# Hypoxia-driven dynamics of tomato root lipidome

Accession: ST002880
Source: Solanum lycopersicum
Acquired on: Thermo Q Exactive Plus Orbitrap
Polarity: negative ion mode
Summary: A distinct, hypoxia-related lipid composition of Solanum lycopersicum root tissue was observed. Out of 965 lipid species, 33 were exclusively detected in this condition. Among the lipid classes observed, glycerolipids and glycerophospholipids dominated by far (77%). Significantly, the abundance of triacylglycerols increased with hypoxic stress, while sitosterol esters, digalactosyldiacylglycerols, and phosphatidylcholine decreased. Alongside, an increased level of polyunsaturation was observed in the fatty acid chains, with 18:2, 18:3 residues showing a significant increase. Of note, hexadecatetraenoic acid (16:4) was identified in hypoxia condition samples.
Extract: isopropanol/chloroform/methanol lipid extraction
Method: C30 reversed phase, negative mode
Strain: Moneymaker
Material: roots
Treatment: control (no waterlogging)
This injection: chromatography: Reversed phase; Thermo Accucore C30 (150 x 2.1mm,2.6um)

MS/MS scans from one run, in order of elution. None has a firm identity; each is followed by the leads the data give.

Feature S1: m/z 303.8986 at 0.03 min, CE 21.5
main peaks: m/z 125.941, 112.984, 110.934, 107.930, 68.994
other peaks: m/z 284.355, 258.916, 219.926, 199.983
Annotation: Reads as inorganic or metal-containing ion.

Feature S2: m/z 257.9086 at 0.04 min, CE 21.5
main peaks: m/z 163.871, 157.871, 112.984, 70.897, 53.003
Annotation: Reads as inorganic or metal-containing ion.

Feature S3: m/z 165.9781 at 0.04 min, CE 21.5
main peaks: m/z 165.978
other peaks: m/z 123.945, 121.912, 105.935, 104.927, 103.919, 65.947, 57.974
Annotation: Reads as inorganic or metal-containing ion.
